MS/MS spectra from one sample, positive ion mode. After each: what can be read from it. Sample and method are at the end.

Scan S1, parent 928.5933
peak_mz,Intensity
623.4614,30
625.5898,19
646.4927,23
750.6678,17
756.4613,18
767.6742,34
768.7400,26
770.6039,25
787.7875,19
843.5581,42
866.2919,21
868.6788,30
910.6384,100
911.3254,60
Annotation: Best ion formula, uncertain: C49H87NO13P+. A better scan would help confirm this. Some main peaks are unassigned, so the spectrum may be mixed. Observed at 46.1 min.

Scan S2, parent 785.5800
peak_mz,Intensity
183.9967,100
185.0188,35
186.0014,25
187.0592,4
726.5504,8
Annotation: Best ion formula, uncertain: C43H82N2O8P+. Observed at 52.3 min.

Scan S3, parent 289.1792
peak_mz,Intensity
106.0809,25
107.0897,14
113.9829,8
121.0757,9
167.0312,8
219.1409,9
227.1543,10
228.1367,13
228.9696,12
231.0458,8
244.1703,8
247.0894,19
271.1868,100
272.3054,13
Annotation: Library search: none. No confident formula. Observed at 41.8 min.

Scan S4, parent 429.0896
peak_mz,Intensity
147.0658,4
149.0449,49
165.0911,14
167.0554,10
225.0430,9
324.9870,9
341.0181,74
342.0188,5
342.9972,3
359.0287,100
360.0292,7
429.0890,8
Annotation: Reads as siloxane background ion. Observed at 55.5 min.

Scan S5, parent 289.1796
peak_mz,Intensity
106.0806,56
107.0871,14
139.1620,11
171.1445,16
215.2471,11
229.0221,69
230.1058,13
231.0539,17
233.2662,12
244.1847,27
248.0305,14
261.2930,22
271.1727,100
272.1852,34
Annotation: Ion formula C18H25O3+; adduct and structure open. A better scan would help confirm this. Some main peaks are unassigned, so the spectrum may be mixed. Observed at 44.0 min.

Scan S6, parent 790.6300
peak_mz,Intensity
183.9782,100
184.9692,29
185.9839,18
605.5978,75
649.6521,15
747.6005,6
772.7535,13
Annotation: Ion formula C44H89NO8P+; adduct and structure open. Observed at 61.8 min.

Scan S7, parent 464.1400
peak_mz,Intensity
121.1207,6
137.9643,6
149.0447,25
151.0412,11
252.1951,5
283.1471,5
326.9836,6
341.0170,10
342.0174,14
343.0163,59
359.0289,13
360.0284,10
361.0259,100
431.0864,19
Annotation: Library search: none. Candidate ion formulas, none certain: C18H26NO13+ (score 0.09, explains 36%). Observed at 47.8 min.

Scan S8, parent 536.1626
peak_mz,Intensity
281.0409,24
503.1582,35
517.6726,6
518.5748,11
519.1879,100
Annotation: Reads as siloxane background ion. A better scan would help confirm this. Observed at 62.8 min.

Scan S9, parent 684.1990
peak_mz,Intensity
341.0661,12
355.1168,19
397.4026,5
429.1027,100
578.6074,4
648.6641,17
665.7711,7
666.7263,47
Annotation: Reads as siloxane background ion. A better scan would help confirm this. Observed at 62.8 min.

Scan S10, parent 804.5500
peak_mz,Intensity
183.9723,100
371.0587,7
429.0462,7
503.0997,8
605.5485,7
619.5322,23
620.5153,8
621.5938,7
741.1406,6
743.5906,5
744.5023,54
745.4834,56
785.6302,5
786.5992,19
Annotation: Best ion formula, uncertain: C44H80NNaO8P+. Observed at 48.9 min.

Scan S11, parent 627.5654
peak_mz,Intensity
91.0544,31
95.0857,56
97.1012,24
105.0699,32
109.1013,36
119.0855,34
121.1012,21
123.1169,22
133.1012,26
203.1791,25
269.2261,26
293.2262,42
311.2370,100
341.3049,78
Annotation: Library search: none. No confident formula. Small ions: 133.1012 C10H13+, 123.1169 C9H15+, 121.1012 C9H13+, 119.0855 C9H11+, 109.1013 C8H13+, 105.0699 C8H9+, 97.1012 C7H13+, 95.0857 C7H11+, 91.0544 C7H7+. Possible markers: 91.0544 (benzyl or tropylium). Observed at 59.8 min.

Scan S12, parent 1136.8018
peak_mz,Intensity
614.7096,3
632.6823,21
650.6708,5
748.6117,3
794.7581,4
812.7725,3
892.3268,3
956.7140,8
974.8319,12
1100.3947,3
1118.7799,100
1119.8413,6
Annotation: Best ion formula, uncertain: C60H114NO18+. Observed at 60.7 min.

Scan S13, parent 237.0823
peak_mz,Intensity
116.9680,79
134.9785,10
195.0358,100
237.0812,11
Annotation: Likely calcium adduct ion: CaC8H21O3S+. Observed at 61.4 min.

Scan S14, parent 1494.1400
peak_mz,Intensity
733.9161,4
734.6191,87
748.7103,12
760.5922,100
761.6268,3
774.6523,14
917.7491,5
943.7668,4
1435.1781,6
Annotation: Best ion formula, uncertain: C80H164N2NaO16P2+. Another ion of the same compound would help confirm this. Some main peaks are unassigned, so the spectrum may be mixed. Observed at 56.8 min.

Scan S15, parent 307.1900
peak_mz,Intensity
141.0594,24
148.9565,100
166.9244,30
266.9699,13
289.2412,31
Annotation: Ion formula C18H27O4+; adduct and structure open. A better scan would help confirm this. Some main peaks are unassigned, so the spectrum may be mixed. Observed at 43.0 min.

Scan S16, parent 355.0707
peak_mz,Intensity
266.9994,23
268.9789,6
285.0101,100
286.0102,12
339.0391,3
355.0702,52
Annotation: Reads as siloxane background ion. Observed at 55.5 min.

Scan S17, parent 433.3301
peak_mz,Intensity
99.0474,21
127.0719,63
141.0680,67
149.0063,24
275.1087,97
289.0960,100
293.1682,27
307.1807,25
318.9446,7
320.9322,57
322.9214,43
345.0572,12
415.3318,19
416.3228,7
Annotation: Best ion formula, uncertain: C27H45O4+. Some main peaks are unassigned, so the spectrum may be mixed. Observed at 63.9 min.

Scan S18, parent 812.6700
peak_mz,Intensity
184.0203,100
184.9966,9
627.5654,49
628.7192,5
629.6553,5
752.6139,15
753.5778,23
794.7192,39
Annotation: Best ion formula, uncertain: C45H93N2NaO6P+. The selected precursor is its M+1 isotope peak. Observed at 60.3 min.

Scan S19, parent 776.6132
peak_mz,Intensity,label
124.9998,3,
146.9817,12,
184.0731,100,C5H15NO4P+
612.6075,3,
652.5998,65,
653.6052,7,
Annotation: C43H87NO8P+; most likely C43H86NO8P as [M+H]+. No structure assigned. Likely class: Glycerophospholipids. Observed at 62.0 min.

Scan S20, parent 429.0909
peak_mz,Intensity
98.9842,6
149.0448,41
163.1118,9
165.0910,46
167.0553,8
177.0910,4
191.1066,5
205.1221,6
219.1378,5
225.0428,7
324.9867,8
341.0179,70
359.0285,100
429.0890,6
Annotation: Reads as siloxane background ion. Observed at 42.9 min.

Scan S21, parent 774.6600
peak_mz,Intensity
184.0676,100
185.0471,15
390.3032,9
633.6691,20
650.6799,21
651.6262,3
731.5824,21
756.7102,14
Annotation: Best ion formula, uncertain: C48H88NO6+. Some main peaks are unassigned, so the spectrum may be mixed. Observed at 60.7 min.

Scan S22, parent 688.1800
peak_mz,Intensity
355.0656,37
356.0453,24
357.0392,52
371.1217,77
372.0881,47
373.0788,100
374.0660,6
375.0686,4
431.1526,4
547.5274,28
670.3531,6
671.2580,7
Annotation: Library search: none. Candidate ion formulas, none certain: C39H30NO11+ (score 0.52, explains 78%); C31H36N3O11P2+ (score 0.11, explains 82%). Top candidate: [M+H]+ of C39H29NO11. If C39H30NO11+: main product ions: 374.0660 C21H12NO6+, 372.0881 C22H14NO5+, 355.0656 C15H15O10+. Observed at 48.1 min.

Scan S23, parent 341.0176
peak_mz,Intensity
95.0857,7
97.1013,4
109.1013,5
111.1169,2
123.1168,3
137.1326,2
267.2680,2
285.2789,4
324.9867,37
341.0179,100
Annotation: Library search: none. Candidate ion formulas, none certain: C10H15O9P2+ (score 0.52, explains 73%). Top candidate: [M+H]+ of C10H14O9P2. If C10H15O9P2+: fragments: 324.9867 C9H11O9P2+, 123.1168 C9H15+, 111.1169 C8H15+, 109.1013 C8H13+, 97.1013 C7H13+, 95.0857 C7H11+. Observed at 47.5 min.

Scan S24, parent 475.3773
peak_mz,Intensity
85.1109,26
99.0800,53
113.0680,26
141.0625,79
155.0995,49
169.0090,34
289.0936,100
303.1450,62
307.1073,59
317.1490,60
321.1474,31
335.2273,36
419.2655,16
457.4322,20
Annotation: Best ion formula, uncertain: C30H51O4+. Some main peaks are unassigned, so the spectrum may be mixed. Observed at 48.2 min.

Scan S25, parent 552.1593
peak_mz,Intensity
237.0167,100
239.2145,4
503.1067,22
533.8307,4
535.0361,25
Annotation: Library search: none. No confident formula. Observed at 45.6 min.

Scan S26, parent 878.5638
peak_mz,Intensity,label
184.0005,100,
350.3544,4,
351.3471,4,
385.3002,4,
550.3972,4,C30H58NNaO4P+
566.5358,4,
567.4146,5,
633.5814,7,
634.5248,47,
693.6084,6,
767.5272,4,
818.5339,4,
833.6598,11,
860.6235,10,
Annotation: Best ion formula, uncertain: C50H82NNaO8P+. Another ion of the same compound would help confirm this. Observed at 46.5 min.

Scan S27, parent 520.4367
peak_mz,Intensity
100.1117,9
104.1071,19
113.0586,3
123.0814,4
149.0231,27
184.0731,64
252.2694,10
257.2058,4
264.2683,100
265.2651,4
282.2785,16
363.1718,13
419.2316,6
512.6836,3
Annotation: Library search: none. Candidate ion formulas, none certain: C29H62NO4S+ (score 0.10, explains 59%). Small ions: 104.1071 C5H14NO+, 100.1117 C6H14N+. Possible markers: 104.1071 (choline). Observed at 49.0 min.

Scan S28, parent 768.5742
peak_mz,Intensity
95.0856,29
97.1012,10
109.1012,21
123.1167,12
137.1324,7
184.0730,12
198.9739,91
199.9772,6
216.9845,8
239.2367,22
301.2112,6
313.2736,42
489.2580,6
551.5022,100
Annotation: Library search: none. No confident formula. Small ions: 137.1324 C10H17+, 123.1167 C9H15+, 109.1012 C8H13+, 97.1012 C7H13+, 95.0856 C7H11+. Observed at 46.0 min.

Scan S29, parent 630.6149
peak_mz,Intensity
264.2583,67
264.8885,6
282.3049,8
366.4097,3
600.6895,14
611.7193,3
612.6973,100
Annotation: Ion formula C42H80NO2+; adduct and structure open. A better scan would help confirm this. Some main peaks are unassigned, so the spectrum may be mixed. Observed at 60.2 min.

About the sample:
Species: Mus musculus
Instrument: LTQ Orbitrap Velos
Study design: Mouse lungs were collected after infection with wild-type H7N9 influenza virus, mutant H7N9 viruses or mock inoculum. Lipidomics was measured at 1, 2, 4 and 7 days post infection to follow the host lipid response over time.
Material: lung
Method: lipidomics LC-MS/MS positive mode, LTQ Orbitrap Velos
Time: 4 days
Title: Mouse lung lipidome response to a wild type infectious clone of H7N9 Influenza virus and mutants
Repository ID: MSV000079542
